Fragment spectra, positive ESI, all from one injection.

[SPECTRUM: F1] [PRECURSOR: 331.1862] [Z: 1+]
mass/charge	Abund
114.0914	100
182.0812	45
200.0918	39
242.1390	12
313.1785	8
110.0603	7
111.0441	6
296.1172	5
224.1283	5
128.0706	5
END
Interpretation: Tentatively O=C(O)CCCNC(=O)CCCCCC(=O)NCCCC(=O)O or a related isomer (C15H26N2O6, [M+H]+). Confidence 0.50. RT = 3.5 min.
Fragment ions: 110.0603: C6H8NO+; 111.0441: C6H7O2+; 114.0914: C6H12NO+; 128.0706: C6H10NO2+; 182.0812: C9H12NO3+ (loss of C6H15NO3); 200.0918: C9H14NO4+ (loss of C6H13NO2); 224.1283: C12H18NO3+ (loss of C3H9NO3); 242.1390: C12H20NO4+ (loss of C3H7NO2)

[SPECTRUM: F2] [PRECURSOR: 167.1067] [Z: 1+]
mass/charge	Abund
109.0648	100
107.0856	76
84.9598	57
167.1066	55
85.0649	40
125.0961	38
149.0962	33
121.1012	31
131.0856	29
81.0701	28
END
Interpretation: Likely formula C10H14O2 ([M+H]+, ion C10H15O2+). Confidence 0.83. RT = 3.6 min.
Fragment ions: 81.0701: C6H9+ (loss of C4H6O2); 85.0649: C5H9O+ (loss of C5H6O); 107.0856: C8H11+ (loss of C2H4O2); 109.0648: C7H9O+ (loss of C3H6O); 121.1012: C9H13+ (loss of CH2O2); 125.0961: C8H13O+ (loss of C2H2O); 131.0856: C10H11+ (loss of 2 H2O); 149.0962: C10H13O+ (loss of H2O); 167.1066: C10H15O2+ precursor

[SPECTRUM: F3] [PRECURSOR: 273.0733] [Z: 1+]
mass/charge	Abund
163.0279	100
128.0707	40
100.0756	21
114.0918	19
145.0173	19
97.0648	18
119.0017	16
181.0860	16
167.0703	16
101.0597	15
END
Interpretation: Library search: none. Formula: undetermined. Fragments with one fitting formula: 128.0707 C6H10NO2+, 114.0918 C6H12NO+, 101.0597 C5H9O2+, 100.0756 C5H10NO+, 97.0648 C6H9O+. RT = 3.6 min

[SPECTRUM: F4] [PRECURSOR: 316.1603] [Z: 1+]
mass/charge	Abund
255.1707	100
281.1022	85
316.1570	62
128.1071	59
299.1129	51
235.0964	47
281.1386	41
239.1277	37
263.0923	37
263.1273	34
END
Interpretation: Tentative composition C11H26NO9+. Another ion of the same compound would help confirm this. Some main peaks are unassigned, so the spectrum may be mixed. RT = 3.6 min

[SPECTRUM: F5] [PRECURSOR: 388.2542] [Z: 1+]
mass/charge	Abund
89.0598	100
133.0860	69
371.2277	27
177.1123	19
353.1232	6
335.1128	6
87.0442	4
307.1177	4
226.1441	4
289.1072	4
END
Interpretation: [M+NH4]+ of C16H34O9, probably Octaethylene glycol, OCCOCCOCCOCCOCCOCCOCCOCCO. Class: Organooxygen compounds. Confidence 0.88. RT = 3.7 min.
Structure candidates for C16H34O9 [M+NH4]+, most likely first: Octaethylene glycol, OCCOCCOCCOCCOCCOCCOCCOCCO 0.88; none of these 0.12
Fragment ions: 87.0442: C4H7O2+; 89.0598: C4H9O2+; 133.0860: C6H13O3+; 177.1123: C8H17O4+; 371.2277: C16H35O9+ (loss of NH3)

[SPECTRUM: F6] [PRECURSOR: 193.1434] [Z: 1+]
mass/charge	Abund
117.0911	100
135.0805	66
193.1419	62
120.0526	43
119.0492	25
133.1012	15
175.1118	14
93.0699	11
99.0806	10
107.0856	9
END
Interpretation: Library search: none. Formula: undetermined. Fragments with one fitting formula: 117.0911 C6H13O2+. RT = 3.7 min

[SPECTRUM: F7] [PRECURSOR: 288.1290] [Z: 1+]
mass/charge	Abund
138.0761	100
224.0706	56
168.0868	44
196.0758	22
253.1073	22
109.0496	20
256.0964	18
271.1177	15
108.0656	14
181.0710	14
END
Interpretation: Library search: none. Formula: undetermined. Losses from the precursor: C6H12O6 to 108.0656. Fragments with one fitting formula: 109.0496 C3H9O4+, 108.0656 C3H10NO3+. RT = 3.7 min

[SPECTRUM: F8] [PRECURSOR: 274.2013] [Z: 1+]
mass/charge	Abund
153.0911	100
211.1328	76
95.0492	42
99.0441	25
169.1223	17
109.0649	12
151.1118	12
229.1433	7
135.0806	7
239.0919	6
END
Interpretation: The ion is C14H28NO4+. A better scan would help confirm this. Confidence 0.95. RT = 3.7 min.
Fragment ions: 95.0492: C6H7O+ (loss of C8H21NO3); 99.0441: C5H7O2+ (loss of C9H21NO2); 109.0649: C7H9O+ (loss of C7H19NO3); 135.0806: C9H11O+ (loss of C5H17NO3); 169.1223: C10H17O2+ (loss of C4H11NO2); 211.1328: C12H19O3+ (loss of C2H9NO); 229.1433: C12H21O4+ (loss of C2H7N)

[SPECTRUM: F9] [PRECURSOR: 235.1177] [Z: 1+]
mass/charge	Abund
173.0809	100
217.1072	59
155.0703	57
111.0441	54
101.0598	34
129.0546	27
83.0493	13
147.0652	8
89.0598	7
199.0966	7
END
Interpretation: [M+H]+ of C10H18O6; best candidate, uncertain: 6-[2-(2-hydroxyethoxy)ethoxy]-6-oxohexanoic acid, O=C(O)CCCCC(=O)OCCOCCO. Class: Hydroxy acids and derivatives. Confidence 0.53. RT = 3.7 min.
Structure candidates for C10H18O6 [M+H]+, most likely first: 6-[2-(2-hydroxyethoxy)ethoxy]-6-oxohexanoic acid, O=C(O)CCCCC(=O)OCCOCCO 0.53; bis(2-hydroxyethyl) hexanedioate, O=C(CCCCC(=O)OCCO)OCCO 0.18; none of these 0.29
Fragment ions: 83.0493: C5H7O+ (loss of C5H12O5); 89.0598: C4H9O2+ (loss of C6H10O4); 101.0598: C5H9O2+ (loss of C5H10O4); 111.0441: C6H7O2+ (loss of C4H12O4); 129.0546: C6H9O3+ (loss of C4H10O3); 147.0652: C6H11O4+ (loss of C4H8O2); 155.0703: C8H11O3+ (loss of C2H8O3); 173.0809: C8H13O4+ (loss of C2H6O2); 199.0966: C10H15O4+ (loss of 2 H2O); 217.1072: C10H17O5+ (loss of H2O)

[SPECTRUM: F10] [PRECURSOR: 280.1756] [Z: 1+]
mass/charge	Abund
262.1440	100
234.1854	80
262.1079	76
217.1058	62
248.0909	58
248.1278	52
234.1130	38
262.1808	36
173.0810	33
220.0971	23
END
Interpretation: Tentative composition C12H26NO6+. RT = 3.7 min

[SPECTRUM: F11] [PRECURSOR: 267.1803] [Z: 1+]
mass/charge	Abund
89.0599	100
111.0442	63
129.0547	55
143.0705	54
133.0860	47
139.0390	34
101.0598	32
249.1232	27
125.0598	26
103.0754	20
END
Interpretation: Likely formula C12H26O6 ([M+H]+, ion C12H27O6+). Confidence 0.88. RT = 3.7 min.
Fragment ions: 89.0599: C4H9O2+ (loss of C8H18O4); 101.0598: C5H9O2+ (loss of C7H18O4); 103.0754: C5H11O2+ (loss of C7H16O4); 111.0442: C6H7O2+ (loss of C6H20O4); 125.0598: C7H9O2+ (loss of C5H18O4); 129.0547: C6H9O3+ (loss of C6H18O3); 133.0860: C6H13O3+ (loss of C6H14O3); 143.0705: C7H11O3+ (loss of C5H16O3)

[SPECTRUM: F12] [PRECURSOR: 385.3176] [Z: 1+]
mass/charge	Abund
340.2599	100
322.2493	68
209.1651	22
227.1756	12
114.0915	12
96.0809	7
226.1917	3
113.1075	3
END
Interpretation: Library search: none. Formula candidates: C20H41N4O3+ 0.80. The first would be C20H40N4O3 as [M+H]+. Under C20H41N4O3+: peaks explained: 340.2599 C18H34N3O3+, 322.2493 C18H32N3O2+, 227.1756 C12H23N2O2+, 209.1651 C12H21N2O+, 114.0915 C6H12NO+, 96.0809 C6H10N+. Losses from the precursor: C2H7N to 340.2599. RT = 3.8 min

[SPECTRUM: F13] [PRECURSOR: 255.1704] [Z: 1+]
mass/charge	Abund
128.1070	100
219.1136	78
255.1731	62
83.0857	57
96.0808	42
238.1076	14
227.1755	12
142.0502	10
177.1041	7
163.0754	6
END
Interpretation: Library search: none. Formula: undetermined. Losses from the precursor: CO to 227.1755. Fragments with one fitting formula: 142.0502 C6H8NO3+, 128.1070 C7H14NO+, 96.0808 C6H10N+, 83.0857 C6H11+. RT = 3.8 min

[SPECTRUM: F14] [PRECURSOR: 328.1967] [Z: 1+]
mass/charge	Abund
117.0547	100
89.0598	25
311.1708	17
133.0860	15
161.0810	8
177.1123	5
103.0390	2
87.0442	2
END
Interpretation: [M+NH4]+ of C13H26O8, probably COC(=O)COCCOCCOCCOCCOCCO. Class: Carboxylic acids and derivatives. Confidence 0.73. RT = 3.8 min.
Structure candidates for C13H26O8 [M+NH4]+, most likely first: COC(=O)COCCOCCOCCOCCOCCO 0.73; none of these 0.27
Fragment ions: 89.0598: C4H9O2+; 117.0547: C5H9O3+; 133.0860: C6H13O3+ (loss of C7H17NO5); 161.0810: C7H13O4+ (loss of C6H17NO4); 177.1123: C8H17O4+ (loss of C5H13NO4); 311.1708: C13H27O8+ (loss of NH3)

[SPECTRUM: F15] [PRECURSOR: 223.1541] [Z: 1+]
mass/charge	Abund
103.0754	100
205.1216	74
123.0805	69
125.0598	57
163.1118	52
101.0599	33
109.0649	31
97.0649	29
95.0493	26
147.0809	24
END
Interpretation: Tentatively Tetraglyme, COCCOCCOCCOCCOC or a related isomer (C10H22O5, [M+H]+). Confidence 0.55. RT = 3.8 min.
Fragment ions: 95.0493: C6H7O+ (loss of C4H16O4); 97.0649: C6H9O+ (loss of C4H14O4); 101.0599: C5H9O2+ (loss of C5H14O3); 103.0754: C5H11O2+ (loss of C5H12O3); 109.0649: C7H9O+ (loss of C3H14O4); 123.0805: C8H11O+ (loss of C2H12O4); 125.0598: C7H9O2+ (loss of C3H14O3)

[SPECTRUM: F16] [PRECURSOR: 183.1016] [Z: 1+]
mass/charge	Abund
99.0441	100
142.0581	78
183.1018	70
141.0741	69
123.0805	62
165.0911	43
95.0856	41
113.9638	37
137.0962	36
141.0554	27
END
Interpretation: Likely formula C10H14O3 ([M+H]+, ion C10H15O3+). Confidence 0.83. RT = 3.9 min.
Fragment ions: 95.0856: C7H11+ (loss of C3H4O3); 99.0441: C5H7O2+ (loss of C5H8O); 123.0805: C8H11O+ (loss of C2H4O2); 137.0962: C9H13O+ (loss of CH2O2); 141.0554: C7H9O3+ (loss of C3H6); 165.0911: C10H13O2+ (loss of H2O); 183.1018: C10H15O3+ precursor

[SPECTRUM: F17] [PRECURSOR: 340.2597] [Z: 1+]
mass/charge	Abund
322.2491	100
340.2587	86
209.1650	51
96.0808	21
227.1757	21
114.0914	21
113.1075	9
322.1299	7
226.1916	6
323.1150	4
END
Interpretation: [M+H]+ of C18H33N3O3; best candidate, uncertain: O=C1CCCCCNC(=O)CCCCCNC(=O)CCCCCN1. Class: Lactams. Confidence 0.69. RT = 3.9 min.
Structure candidates, most likely first: O=C1CCCCCNC(=O)CCCCCNC(=O)CCCCCN1 as [M+H]+ 0.69; 6-[6-(6-aminohexanoylamino)hexanoylamino]hexanoic acid, NCCCCCC(=O)NCCCCCC(=O)NCCCCCC(=O)O as [M+H-H2O]+ 0.03; none of these 0.28
Fragment ions: 96.0808: C6H10N+; 113.1075: C6H13N2+; 114.0914: C6H12NO+; 209.1650: C12H21N2O+ (loss of C6H13NO2); 226.1916: C12H24N3O+ (loss of C6H10O2); 227.1757: C12H23N2O2+ (loss of C6H11NO); 322.2491: C18H32N3O2+ (loss of H2O); 340.2587: C18H34N3O3+ precursor

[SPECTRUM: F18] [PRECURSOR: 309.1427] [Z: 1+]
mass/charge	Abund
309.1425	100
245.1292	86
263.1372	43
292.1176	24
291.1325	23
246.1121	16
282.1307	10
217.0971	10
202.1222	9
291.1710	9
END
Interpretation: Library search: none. Formula: undetermined. Losses from the precursor: H2O to 291.1325, HCN to 282.1307, CH2O2 to 263.1372. RT = 3.9 min

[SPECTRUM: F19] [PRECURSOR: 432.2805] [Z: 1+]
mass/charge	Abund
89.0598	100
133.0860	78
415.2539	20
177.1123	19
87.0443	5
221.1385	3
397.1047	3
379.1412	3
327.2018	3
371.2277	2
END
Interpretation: [M+NH4]+ of C18H38O10, probably Nonaethylene glycol, OCCOCCOCCOCCOCCOCCOCCOCCOCCO. Class: Organooxygen compounds. Confidence 0.87. RT = 3.9 min.
Structure candidates for C18H38O10 [M+NH4]+, most likely first: Nonaethylene glycol, OCCOCCOCCOCCOCCOCCOCCOCCOCCO 0.87; none of these 0.13
Fragment ions: 87.0443: C4H7O2+; 89.0598: C4H9O2+; 133.0860: C6H13O3+; 177.1123: C8H17O4+; 415.2539: C18H39O10+ (loss of NH3)

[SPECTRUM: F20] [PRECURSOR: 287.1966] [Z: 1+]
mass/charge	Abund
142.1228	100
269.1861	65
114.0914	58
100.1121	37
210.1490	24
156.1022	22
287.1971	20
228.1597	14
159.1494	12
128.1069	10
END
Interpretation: Likely formula C14H26N2O4 ([M+H]+, ion C14H27N2O4+). Class: Fatty Acyls. A better scan would help confirm this. Confidence 0.88. RT = 4.0 min.
Structure candidates for C14H26N2O4 [M+H]+, most likely first: CC(=O)NCCCCCCNC(=O)CCCCC(=O)O (in silico) 0.15; none of these 0.85
Fragment ions: 100.1121: C6H14N+ (loss of C8H13NO4); 114.0914: C6H12NO+ (loss of C8H15NO3); 128.1069: C7H14NO+ (loss of C7H13NO3); 142.1228: C8H16NO+ (loss of C6H11NO3); 156.1022: C8H14NO2+ (loss of C6H13NO2); 159.1494: C8H19N2O+ (loss of C6H8O3); 210.1490: C12H20NO2+ (loss of C2H7NO2); 228.1597: C12H22NO3+ (loss of C2H5NO); 269.1861: C14H25N2O3+ (loss of H2O); 287.1971: C14H27N2O4+ precursor

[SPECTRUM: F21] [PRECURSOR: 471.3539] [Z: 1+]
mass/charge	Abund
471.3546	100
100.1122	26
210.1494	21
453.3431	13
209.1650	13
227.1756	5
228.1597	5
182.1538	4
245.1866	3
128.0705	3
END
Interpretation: Tentatively NCCCCCCNC(=O)CCCCC(=O)NCCCCCCNC(=O)CCCCC(=O)O or a related isomer (C24H46N4O5, [M+H]+). Confidence 0.52. RT = 4.0 min.
Structure candidates for C24H46N4O5 [M+H]+, most likely first: NCCCCCCNC(=O)CCCCC(=O)NCCCCCCNC(=O)CCCCC(=O)O 0.40; none of these 0.60
Fragment ions: 100.1122: C6H14N+; 128.0705: C6H10NO2+; 182.1538: C11H20NO+; 209.1650: C12H21N2O+; 210.1494: C12H20NO2+; 227.1756: C12H23N2O2+; 228.1597: C12H22NO3+; 245.1866: C12H25N2O3+; 453.3431: C24H45N4O4+ (loss of H2O); 471.3546: C24H47N4O5+ precursor

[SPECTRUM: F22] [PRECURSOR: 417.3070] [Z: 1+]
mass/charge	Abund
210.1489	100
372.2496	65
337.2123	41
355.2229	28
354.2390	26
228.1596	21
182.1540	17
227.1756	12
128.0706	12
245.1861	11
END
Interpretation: Tentative composition C20H41N4O5+. A better scan would help confirm this. Confidence 0.71. RT = 4.0 min.
Fragment ions: 128.0706: C6H10NO2+; 182.1540: C11H20NO+; 210.1489: C12H20NO2+; 227.1756: C12H23N2O2+ (loss of C8H18N2O3); 228.1596: C12H22NO3+ (loss of C8H19N3O2); 245.1861: C12H25N2O3+ (loss of C8H16N2O2); 354.2390: C18H32N3O4+ (loss of C2H9NO); 372.2496: C18H34N3O5+ (loss of C2H7N)

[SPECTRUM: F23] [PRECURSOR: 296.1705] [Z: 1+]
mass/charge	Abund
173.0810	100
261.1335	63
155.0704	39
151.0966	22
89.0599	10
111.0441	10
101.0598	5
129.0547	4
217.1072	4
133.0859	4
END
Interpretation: The ion is C12H26NO7+. Confidence 0.99. RT = 4.0 min.
Fragment ions: 89.0599: C4H9O2+; 101.0598: C5H9O2+ (loss of C7H17NO5); 111.0441: C6H7O2+ (loss of C6H19NO5); 129.0547: C6H9O3+ (loss of C6H17NO4); 151.0966: C6H15O4+ (loss of C6H11NO3); 155.0704: C8H11O3+ (loss of C4H15NO4); 217.1072: C10H17O5+ (loss of C2H9NO2); 261.1335: C12H21O6+ (loss of H2O + NH3)

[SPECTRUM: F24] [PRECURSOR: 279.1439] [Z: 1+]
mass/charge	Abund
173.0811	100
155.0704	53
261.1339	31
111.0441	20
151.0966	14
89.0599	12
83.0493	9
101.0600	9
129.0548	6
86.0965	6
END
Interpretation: Tentatively 6-[2-[2-(2-hydroxyethoxy)ethoxy]ethoxy]-6-oxohexanoic acid, O=C(O)CCCCC(=O)OCCOCCOCCO or a related isomer (C12H22O7, [M+H]+). Confidence 0.51. RT = 4.0 min.
Structure candidates for C12H22O7 [M+H]+, most likely first: 6-[2-[2-(2-hydroxyethoxy)ethoxy]ethoxy]-6-oxohexanoic acid, O=C(O)CCCCC(=O)OCCOCCOCCO 0.27; none of these 0.73
Fragment ions: 83.0493: C5H7O+ (loss of C7H16O6); 89.0599: C4H9O2+ (loss of C8H14O5); 101.0600: C5H9O2+ (loss of C7H14O5); 111.0441: C6H7O2+ (loss of C6H16O5); 129.0548: C6H9O3+ (loss of C6H14O4); 151.0966: C6H15O4+ (loss of C6H8O3); 173.0811: C8H13O4+ (loss of C4H10O3); 261.1339: C12H21O6+ (loss of H2O)

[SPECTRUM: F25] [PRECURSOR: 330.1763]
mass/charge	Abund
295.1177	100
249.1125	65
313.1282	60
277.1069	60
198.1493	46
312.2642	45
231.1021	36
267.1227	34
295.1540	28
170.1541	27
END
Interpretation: Tentative composition C12H28NO9+. Another ion of the same compound would help confirm this. Some main peaks are unassigned, so the spectrum may be mixed. RT = 4.1 min

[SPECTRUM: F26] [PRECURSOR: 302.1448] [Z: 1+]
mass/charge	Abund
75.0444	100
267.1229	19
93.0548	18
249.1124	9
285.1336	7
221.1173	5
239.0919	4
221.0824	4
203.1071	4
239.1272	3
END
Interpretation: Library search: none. Formula candidates: C10H24NO9+ 0.32. Fragments with one fitting formula: 93.0548 C3H9O3+, 75.0444 C3H7O2+. RT = 4.1 min

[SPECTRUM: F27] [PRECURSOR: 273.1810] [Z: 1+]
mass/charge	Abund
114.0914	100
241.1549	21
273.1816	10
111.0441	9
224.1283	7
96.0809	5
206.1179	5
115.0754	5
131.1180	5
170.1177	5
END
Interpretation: Likely formula C13H24N2O4 ([M+H]+, ion C13H25N2O4+). Class: Fatty Acyls. Confidence 0.99. RT = 4.1 min.
Structure candidates for C13H24N2O4 [M+H]+, most likely first: NC(=O)CCCCCNC(=O)CCCCCC(=O)O (in silico) 0.07; COC(=O)CCCCC(=O)NCCCCCC(N)=O (in silico) 0.05; none of these 0.88
Fragment ions: 96.0809: C6H10N+ (loss of C7H15NO4); 111.0441: C6H7O2+ (loss of C7H18N2O2); 114.0914: C6H12NO+ (loss of C7H13NO3); 115.0754: C6H11O2+ (loss of C7H14N2O2); 131.1180: C6H15N2O+ (loss of C7H10O3); 170.1177: C9H16NO2+ (loss of C4H9NO2); 206.1179: C12H16NO2+ (loss of CH9NO2); 224.1283: C12H18NO3+ (loss of CH7NO); 241.1549: C12H21N2O3+ (loss of CH4O); 273.1816: C13H25N2O4+ precursor

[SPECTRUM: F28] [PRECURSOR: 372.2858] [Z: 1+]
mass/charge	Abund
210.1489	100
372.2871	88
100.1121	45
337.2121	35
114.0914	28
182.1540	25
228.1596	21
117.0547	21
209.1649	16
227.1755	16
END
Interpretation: Tentative composition C19H38N3O4+. Confidence 0.67. RT = 4.1 min.
Fragment ions: 100.1121: C6H14N+; 114.0914: C6H12NO+; 117.0547: C5H9O3+; 182.1540: C11H20NO+ (loss of C8H18N2O3); 209.1649: C12H21N2O+ (loss of C7H17NO3); 210.1489: C12H20NO2+ (loss of C7H18N2O2); 227.1755: C12H23N2O2+ (loss of C7H15NO2); 228.1596: C12H22NO3+ (loss of C7H16N2O); 372.2871: C19H38N3O4+ precursor

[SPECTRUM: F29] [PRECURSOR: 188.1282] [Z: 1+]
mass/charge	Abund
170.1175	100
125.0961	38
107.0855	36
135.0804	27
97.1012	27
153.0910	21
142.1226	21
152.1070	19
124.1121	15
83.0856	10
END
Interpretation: [M+H]+ of C9H17NO3; best candidate, uncertain: 9-amino-9-oxononanoic acid, NC(=O)CCCCCCCC(=O)O. Class: Fatty Acyls. Confidence 0.53. RT = 4.1 min.
Structure candidates for C9H17NO3 [M+H]+, most likely first: 9-amino-9-oxononanoic acid, NC(=O)CCCCCCCC(=O)O 0.53; 8-amino-7-oxononanoic acid, CC(N)C(=O)CCCCCC(=O)O 0.07; 8-amino-2-methyl-8-oxooctanoic acid, CC(CCCCCC(N)=O)C(=O)O 0.05; none of these 0.35
Fragment ions: 83.0856: C6H11+ (loss of C3H7NO3); 97.1012: C7H13+ (loss of C2H5NO3); 107.0855: C8H11+ (loss of CH7NO3); 124.1121: C8H14N+ (loss of CH2O2 + H2O); 125.0961: C8H13O+ (loss of CH5NO2); 135.0804: C9H11O+ (loss of 2 H2O + NH3); 142.1226: C8H16NO+ (loss of CH2O2); 152.1070: C9H14NO+ (loss of 2 H2O); 153.0910: C9H13O2+ (loss of H2O + NH3); 170.1175: C9H16NO2+ (loss of H2O)

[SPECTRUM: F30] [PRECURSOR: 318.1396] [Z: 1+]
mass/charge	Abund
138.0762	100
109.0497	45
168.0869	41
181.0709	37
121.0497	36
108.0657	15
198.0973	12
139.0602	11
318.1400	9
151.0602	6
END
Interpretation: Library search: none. Formula candidates: C10H24NO10+ 0.79. Under C10H24NO10+: fragments: 198.0973 C6H16NO6+, 181.0709 C6H13O6+, 168.0869 C5H14NO5+, 151.0602 C5H11O5+, 139.0602 C4H11O5+, 121.0497 C4H9O4+, 109.0497 C3H9O4+. Losses from the precursor: C6H12O6 to 138.0762. RT = 4.2 min

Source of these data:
Source given for the study: environmental samples
Mass spectrometer: Q Exactive
Sample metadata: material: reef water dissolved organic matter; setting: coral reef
Project: Moorea2021 Diel PearlJam Recharge
